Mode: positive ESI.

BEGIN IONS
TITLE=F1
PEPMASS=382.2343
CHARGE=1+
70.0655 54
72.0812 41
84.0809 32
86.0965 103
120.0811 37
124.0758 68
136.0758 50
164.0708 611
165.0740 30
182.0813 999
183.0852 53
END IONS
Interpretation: By mass alone: 124.0758 C7H10NO+, 86.0965 C5H12N+, 70.0655 C4H8N+. Tentative formulas, best first: C19H32N3O5+ 0.37. tR 3.2 min.

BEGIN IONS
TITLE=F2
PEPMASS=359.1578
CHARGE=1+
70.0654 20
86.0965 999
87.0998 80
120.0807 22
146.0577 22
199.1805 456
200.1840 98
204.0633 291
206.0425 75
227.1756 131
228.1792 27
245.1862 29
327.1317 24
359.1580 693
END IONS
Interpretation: C17H24N2NaO5+; most likely C17H24N2O5 as [M+Na]+. No structure assigned. tR 3.2 min.
Assigned peaks: 86.0965 = C5H12N+; 204.0633 = C9H11NNaO3+; 206.0425 = C8H9NNaO4+; 359.1580 = C17H24N2NaO5+ precursor

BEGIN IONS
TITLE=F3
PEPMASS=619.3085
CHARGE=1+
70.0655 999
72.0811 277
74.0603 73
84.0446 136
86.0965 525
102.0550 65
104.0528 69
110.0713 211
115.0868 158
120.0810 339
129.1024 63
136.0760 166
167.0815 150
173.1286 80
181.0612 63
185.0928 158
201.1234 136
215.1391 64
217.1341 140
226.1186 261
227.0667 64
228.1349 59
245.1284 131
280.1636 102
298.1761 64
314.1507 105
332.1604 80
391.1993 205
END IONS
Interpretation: C29H43N6O9+; most likely C29H42N6O9 as [M+H]+. No structure assigned. This scan alone may not settle the call. tR 3.2 min.
Assigned peaks: 70.0655 = C4H8N+; 72.0811 = C4H10N+; 74.0603 = C3H8NO+; 84.0446 = C4H6NO+; 86.0965 = C5H12N+; 102.0550 = C4H8NO2+; 110.0713 = C5H8N3+; 115.0868 = C5H11N2O+; 120.0810 = C8H10N+; 129.1024 = C6H13N2O+; 136.0760 = C8H10NO+; 167.0815 = C8H11N2O2+; 173.1286 = C8H17N2O2+; 181.0612 = C8H9N2O3+; 185.0928 = C8H13N2O3+; 201.1234 = C9H17N2O3+; 215.1391 = C10H19N2O3+; 217.1341 = C13H17N2O+; 226.1186 = C10H16N3O3+; 227.0667 = C9H11N2O5+; 228.1349 = C10H18N3O3+; 245.1284 = C14H17N2O2+; 298.1761 = C14H24N3O4+; 314.1507 = C17H20N3O3+; 332.1604 = C17H22N3O4+

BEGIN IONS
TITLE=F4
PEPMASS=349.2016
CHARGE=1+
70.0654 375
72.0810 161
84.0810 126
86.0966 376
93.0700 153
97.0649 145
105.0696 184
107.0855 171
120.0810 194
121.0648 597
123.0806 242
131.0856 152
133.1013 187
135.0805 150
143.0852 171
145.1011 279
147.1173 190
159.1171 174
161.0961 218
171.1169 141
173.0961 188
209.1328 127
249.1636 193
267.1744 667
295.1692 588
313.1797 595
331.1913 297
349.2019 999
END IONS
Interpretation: Losses from the precursor: H2O to 331.1913, 2 H2O to 313.1797, 3 H2O to 295.1692. By mass alone: 171.1169 C13H15+, 159.1171 C12H15+, 147.1173 C11H15+, 145.1011 C11H13+, 143.0852 C11H11+, 135.0805 C9H11O+, 133.1013 C10H13+, 131.0856 C10H11+, 123.0806 C8H11O+, 121.0648 C8H9O+, 120.0810 C8H10N+, 107.0855 C8H11+, 105.0696 C8H9+, 97.0649 C6H9O+, 93.0700 C7H9+, 86.0966 C5H12N+, 84.0810 C5H10N+, 72.0810 C4H10N+, 70.0654 C4H8N+. tR 3.2 min.

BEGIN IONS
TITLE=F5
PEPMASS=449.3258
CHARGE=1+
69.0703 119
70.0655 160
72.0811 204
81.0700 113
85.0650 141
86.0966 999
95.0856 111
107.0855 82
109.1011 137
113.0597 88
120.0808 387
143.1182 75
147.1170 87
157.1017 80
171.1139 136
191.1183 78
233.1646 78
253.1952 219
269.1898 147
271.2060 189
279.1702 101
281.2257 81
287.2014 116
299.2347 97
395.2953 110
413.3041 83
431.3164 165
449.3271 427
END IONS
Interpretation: Losses from the precursor: H2O to 431.3164, 3 H2O to 395.2953. By mass alone: 157.1017 C12H13+, 147.1170 C11H15+, 143.1182 C7H15N2O+, 120.0808 C8H10N+, 113.0597 C6H9O2+, 109.1011 C8H13+, 107.0855 C8H11+, 95.0856 C7H11+, 86.0966 C5H12N+, 85.0650 C5H9O+, 81.0700 C6H9+, 72.0811 C4H10N+, 70.0655 C4H8N+, 69.0703 C5H9+. tR 3.2 min.

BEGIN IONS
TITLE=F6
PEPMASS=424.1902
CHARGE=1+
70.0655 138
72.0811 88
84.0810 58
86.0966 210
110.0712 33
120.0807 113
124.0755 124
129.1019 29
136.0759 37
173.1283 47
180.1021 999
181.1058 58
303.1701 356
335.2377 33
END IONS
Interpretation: Tentative formulas, best first: C20H30N3O5S+ 0.55. If right, neutral C20H29N3O5S, [M+H]+. If C20H30N3O5S+: main product ions: 303.1701 C17H23N2O3+, 180.1021 C10H14NO2+, 173.1283 C8H17N2O2+, 124.0755 C7H10NO+, 120.0807 C8H10N+, 86.0966 C5H12N+, 84.0810 C5H10N+, 72.0811 C4H10N+, 70.0655 C4H8N+. tR 3.2 min.

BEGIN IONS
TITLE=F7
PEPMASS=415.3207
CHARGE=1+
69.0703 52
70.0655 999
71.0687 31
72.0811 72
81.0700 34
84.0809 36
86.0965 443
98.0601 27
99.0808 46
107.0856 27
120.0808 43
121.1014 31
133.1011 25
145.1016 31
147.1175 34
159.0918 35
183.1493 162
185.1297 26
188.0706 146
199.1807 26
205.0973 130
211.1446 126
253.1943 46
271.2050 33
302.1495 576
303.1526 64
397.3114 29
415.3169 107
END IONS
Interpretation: By mass alone: 86.0965 C5H12N+, 72.0811 C4H10N+, 70.0655 C4H8N+, 69.0703 C5H9+. tR 3.2 min.

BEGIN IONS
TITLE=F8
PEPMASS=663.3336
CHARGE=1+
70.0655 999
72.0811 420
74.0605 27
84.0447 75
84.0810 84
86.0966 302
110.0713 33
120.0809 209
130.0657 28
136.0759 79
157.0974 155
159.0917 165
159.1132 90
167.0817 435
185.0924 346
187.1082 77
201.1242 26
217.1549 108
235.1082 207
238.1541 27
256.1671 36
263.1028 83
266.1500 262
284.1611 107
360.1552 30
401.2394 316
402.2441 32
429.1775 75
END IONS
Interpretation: Tentative composition C31H47N6O10+. tR 3.2 min.
Assigned peaks: 70.0655 = C4H8N+; 72.0811 = C4H10N+; 84.0447 = C4H6NO+; 84.0810 = C5H10N+; 86.0966 = C5H12N+; 120.0809 = C8H10N+; 136.0759 = C8H10NO+; 157.0974 = C7H13N2O2+; 159.0917 = C10H11N2+; 159.1132 = C7H15N2O2+; 167.0817 = C8H11N2O2+; 185.0924 = C8H13N2O3+; 187.1082 = C8H15N2O3+; 217.1549 = C10H21N2O3+; 235.1082 = C12H15N2O3+; 263.1028 = C13H15N2O4+; 266.1500 = C13H20N3O3+; 284.1611 = C13H22N3O4+

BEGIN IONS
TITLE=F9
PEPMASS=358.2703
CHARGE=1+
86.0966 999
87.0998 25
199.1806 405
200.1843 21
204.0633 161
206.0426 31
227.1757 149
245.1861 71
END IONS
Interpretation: C18H36N3O4+; most likely C18H35N3O4 as [M+H]+. No structure assigned. tR 3.1 min.
Assigned peaks: 86.0966 = C5H12N+; 199.1806 = C11H23N2O+; 227.1757 = C12H23N2O2+; 245.1861 = C12H25N2O3+
Possible structures for C18H35N3O4 [M+H]+ (probability): Leu-leu-leu, CC(C)CC(N)C(=O)NC(CC(C)C)C(=O)NC(CC(C)C)C(=O)O, p=0.15; Ile-Ile-Ile, CCC(C)C(N)C(=O)NC(C(=O)NC(C(=O)O)C(C)CC)C(C)CC, p=0.04; something else, p=0.81

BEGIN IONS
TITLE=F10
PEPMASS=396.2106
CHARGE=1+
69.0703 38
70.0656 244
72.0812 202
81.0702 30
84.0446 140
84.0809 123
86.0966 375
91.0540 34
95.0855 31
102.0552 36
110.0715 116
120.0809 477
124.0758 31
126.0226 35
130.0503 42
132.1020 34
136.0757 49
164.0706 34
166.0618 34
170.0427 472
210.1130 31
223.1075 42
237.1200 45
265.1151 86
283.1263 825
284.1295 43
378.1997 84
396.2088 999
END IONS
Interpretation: Losses from the precursor: H2O to 378.1997. By mass alone: 136.0757 C8H10NO+, 130.0503 C5H8NO3+, 120.0809 C8H10N+, 110.0715 C5H8N3+, 86.0966 C5H12N+, 84.0809 C5H10N+, 84.0446 C4H6NO+, 72.0812 C4H10N+, 70.0656 C4H8N+. Tentative formulas, best first: C17H31N3NaO6+ 0.28. tR 3.2 min.

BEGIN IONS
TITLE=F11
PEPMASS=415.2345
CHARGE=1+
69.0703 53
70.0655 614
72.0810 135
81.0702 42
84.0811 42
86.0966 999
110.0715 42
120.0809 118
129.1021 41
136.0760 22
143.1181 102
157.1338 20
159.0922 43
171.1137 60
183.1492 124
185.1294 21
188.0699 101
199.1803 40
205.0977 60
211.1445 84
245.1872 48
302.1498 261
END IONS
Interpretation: C22H31N4O4+; most likely C22H30N4O4 as [M+H]+. No structure assigned. Likely class: Carboxylic acids and derivatives. tR 3.2 min.
Assigned peaks: 69.0703 = C5H9+; 70.0655 = C4H8N+; 72.0810 = C4H10N+; 81.0702 = C6H9+; 84.0811 = C5H10N+; 86.0966 = C5H12N+; 110.0715 = C5H8N3+; 120.0809 = C8H10N+; 129.1021 = C6H13N2O+; 143.1181 = C7H15N2O+; 159.0922 = C10H11N2+; 171.1137 = C8H15N2O2+; 183.1492 = C10H19N2O+; 188.0699 = C11H10NO2+; 199.1803 = C11H23N2O+; 205.0977 = C11H13N2O2+; 211.1445 = C11H19N2O2+; 245.1872 = C12H25N2O3+; 302.1498 = C16H20N3O3+

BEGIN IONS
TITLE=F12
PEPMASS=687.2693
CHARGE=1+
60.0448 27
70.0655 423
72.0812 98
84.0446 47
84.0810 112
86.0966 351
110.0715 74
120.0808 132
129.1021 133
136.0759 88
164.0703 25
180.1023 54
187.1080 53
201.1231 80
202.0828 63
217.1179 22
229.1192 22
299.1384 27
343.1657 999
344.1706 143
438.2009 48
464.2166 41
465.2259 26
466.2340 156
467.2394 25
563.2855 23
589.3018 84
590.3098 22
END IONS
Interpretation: By mass alone: 136.0759 C8H10NO+, 129.1021 C6H13N2O+, 120.0808 C8H10N+, 110.0715 C5H8N3+, 86.0966 C5H12N+, 84.0810 C5H10N+, 72.0812 C4H10N+, 70.0655 C4H8N+. tR 3.2 min.

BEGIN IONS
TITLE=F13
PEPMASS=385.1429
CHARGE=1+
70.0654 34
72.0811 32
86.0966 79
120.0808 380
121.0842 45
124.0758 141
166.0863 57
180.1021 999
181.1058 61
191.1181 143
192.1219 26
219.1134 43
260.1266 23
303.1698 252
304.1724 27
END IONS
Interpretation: By mass alone: 124.0758 C7H10NO+, 120.0808 C8H10N+, 86.0966 C5H12N+. Tentative formulas, best first: C17H25N2O6S+ 0.33. tR 3.2 min.

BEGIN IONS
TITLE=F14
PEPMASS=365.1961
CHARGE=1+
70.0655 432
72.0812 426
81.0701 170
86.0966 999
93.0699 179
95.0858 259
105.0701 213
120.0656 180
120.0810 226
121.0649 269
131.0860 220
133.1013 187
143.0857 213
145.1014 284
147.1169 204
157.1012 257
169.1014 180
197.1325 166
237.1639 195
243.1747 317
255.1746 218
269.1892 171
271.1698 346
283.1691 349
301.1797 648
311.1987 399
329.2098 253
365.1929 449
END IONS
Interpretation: Losses from the precursor: CH2O2 + H2O to 301.1797. By mass alone: 169.1014 C13H13+, 157.1012 C12H13+, 147.1169 C11H15+, 145.1014 C11H13+, 143.0857 C11H11+, 133.1013 C10H13+, 131.0860 C10H11+, 121.0649 C8H9O+, 120.0810 C8H10N+, 120.0656 C4H10NO3+, 105.0701 C8H9+, 95.0858 C7H11+, 93.0699 C7H9+, 86.0966 C5H12N+, 81.0701 C6H9+, 72.0812 C4H10N+, 70.0655 C4H8N+. Tentative formulas, best first: C21H25N4O2+ 0.30. tR 3.2 min.

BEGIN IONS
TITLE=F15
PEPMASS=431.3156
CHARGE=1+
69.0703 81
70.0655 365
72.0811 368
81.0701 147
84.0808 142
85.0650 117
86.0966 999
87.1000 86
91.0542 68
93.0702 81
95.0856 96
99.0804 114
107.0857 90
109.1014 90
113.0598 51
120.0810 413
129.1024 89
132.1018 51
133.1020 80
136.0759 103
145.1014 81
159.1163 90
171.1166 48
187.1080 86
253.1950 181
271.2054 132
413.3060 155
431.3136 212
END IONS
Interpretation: Losses from the precursor: H2O to 413.3060. By mass alone: 159.1163 C12H15+, 145.1014 C11H13+, 136.0759 C8H10NO+, 132.1018 C6H14NO2+, 129.1024 C6H13N2O+, 120.0810 C8H10N+, 113.0598 C6H9O2+, 109.1014 C8H13+, 107.0857 C8H11+, 99.0804 C6H11O+, 95.0856 C7H11+, 93.0702 C7H9+, 91.0542 C7H7+, 86.0966 C5H12N+, 85.0650 C5H9O+, 84.0808 C5H10N+, 81.0701 C6H9+, 72.0811 C4H10N+, 70.0655 C4H8N+, 69.0703 C5H9+. tR 3.2 min.
